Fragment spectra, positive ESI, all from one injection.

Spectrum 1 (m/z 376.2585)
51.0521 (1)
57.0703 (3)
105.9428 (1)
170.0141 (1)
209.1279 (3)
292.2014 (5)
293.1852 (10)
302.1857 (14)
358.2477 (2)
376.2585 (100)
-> [M+H]+ of C21H33N3O3, probably CC(C)(C)C(=O)Nc1cc(NC(=O)C(C)(C)C)cc(NC(=O)C(C)(C)C)c1. Class: Benzene and substituted derivatives. tR 24.5 min.
Structure candidates for C21H33N3O3 [M+H]+, most likely first: 0.76 CC(C)(C)C(=O)Nc1cc(NC(=O)C(C)(C)C)cc(NC(=O)C(C)(C)C)c1; 0.24 other
Annotated peaks: 57.0703 C4H9+ from *C(C)(C)C; 209.1279 C11H17N2O2+; 292.2014 C16H26N3O2+ from *Nc1cc(NC(=O)C(C)(C)C)cc(NC(=O)C(C)(C)C)c1; 293.1852 C16H25N2O3+; 302.1857 C17H24N3O2+; 358.2477 C21H32N3O2+; 376.2585 C21H34N3O3+ (precursor)

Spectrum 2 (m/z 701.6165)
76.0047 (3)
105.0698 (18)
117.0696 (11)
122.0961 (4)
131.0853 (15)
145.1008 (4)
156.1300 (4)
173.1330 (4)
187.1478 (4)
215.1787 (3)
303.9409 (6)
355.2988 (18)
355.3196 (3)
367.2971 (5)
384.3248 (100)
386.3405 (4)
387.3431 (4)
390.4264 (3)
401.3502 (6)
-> Ion formula probably C44H81N2O4+. tR 24.0 min.
Structure candidates for C44H80N2O4 [M+H]+, most likely first: 0.52 CCCCCCC(O)CCCCCCCCCCC(=O)NCc1cccc(CNC(=O)CCCCCCCCCCC(O)CCCCCC)c1; 0.48 other
Annotated peaks: 105.0698 C8H9+; 117.0696 C9H9+; 131.0853 C10H11+; 145.1008 C11H13+; 355.2988 C25H39O+; 384.3248 C26H42NO+; 386.3405 C26H44NO+

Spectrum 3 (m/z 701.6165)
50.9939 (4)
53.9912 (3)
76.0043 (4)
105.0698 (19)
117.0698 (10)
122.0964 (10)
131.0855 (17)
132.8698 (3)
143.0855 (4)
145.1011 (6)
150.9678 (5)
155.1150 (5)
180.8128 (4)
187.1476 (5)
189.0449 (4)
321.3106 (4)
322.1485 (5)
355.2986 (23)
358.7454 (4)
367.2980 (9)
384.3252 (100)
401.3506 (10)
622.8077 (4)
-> Ion formula probably C44H81N2O4+. tR 25.3 min.
Structure candidates for C44H80N2O4 [M+H]+, most likely first: 0.52 CCCCCCC(O)CCCCCCCCCCC(=O)NCc1cccc(CNC(=O)CCCCCCCCCCC(O)CCCCCC)c1; 0.48 other
Annotated peaks: 105.0698 C8H9+; 117.0698 C9H9+; 122.0964 C8H12N+; 131.0855 C10H11+; 143.0855 C11H11+; 145.1011 C11H13+; 187.1476 C14H19+; 355.2986 C25H39O+; 367.2980 C26H39O+; 384.3252 C26H42NO+

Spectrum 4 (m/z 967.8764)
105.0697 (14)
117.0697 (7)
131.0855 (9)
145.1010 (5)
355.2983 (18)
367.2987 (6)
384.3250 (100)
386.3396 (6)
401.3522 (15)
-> Small ions: 145.1010 C11H13+, 131.0855 C10H11+, 117.0697 C9H9+, 105.0697 C8H9+. tR 23.9 min.

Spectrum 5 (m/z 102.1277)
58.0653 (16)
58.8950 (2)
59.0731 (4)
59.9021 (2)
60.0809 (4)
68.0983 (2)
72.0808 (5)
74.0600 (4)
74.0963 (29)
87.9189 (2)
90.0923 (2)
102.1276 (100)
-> Ion C6H16N+, likely [M+H]+ of C6H15N; structure open. Class: Organonitrogen compounds. tR 24.7 min.
Structure candidates for C6H15N [M+H]+, most likely first: 0.59 Triethylamine, CCN(CC)CC; 0.41 other
Annotated peaks: 58.0653 C3H8N+; 60.0809 C3H10N+; 72.0808 C4H10N+; 74.0963 C4H12N+; 102.1276 C6H16N+ (precursor)

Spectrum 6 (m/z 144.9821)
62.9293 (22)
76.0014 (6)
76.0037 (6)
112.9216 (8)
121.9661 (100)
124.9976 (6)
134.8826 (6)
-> Reads as inorganic or metal-containing ion. tR 24.5 min.

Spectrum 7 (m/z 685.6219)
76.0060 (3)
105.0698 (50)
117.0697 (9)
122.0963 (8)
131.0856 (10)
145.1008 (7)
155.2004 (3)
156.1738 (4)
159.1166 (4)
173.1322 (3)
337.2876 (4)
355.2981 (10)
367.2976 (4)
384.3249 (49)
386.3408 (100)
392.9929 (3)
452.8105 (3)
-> Ion formula probably C44H81N2O3+. tR 24.3 min.
Structure candidates for C44H80N2O3 [M+H]+, most likely first: 0.15 CCCCCCCCCCCCCCCCCC(=O)NCc1cccc(CNC(=O)CCCCCCCCCCC(O)CCCCCC)c1; 0.04 CCCCCCCCCCCCCCCCCC(=O)NCc1ccc(CNC(=O)CCCCCCCCCCC(O)CCCCCC)cc1 (in silico); 0.81 other
Annotated peaks: 105.0698 C8H9+; 117.0697 C9H9+; 122.0963 C8H12N+; 131.0856 C10H11+; 145.1008 C11H13+; 355.2981 C25H39O+; 384.3249 C26H42NO+; 386.3408 C26H44NO+

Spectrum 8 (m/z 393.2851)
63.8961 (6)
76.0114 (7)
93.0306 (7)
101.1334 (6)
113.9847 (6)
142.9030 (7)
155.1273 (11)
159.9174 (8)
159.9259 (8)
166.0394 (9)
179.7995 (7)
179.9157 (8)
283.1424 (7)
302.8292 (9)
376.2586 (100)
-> Mass differences fit NH3 to 376.2586. Tentative formulas, best first: C21H37N4O3+ (score 0.66, explains 27%). If right, neutral C21H36N4O3, [M+H]+. tR 24.3 min.

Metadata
Source: Bacteroides thetaiotaomicron
Sample: strain: VPI-5482; genotype: wild type; treatment: alkyne palmitic acid; method: positive mode, data-dependent MS2
Project: Labeled B. thetaiotaomicron sphingolipids and host systems
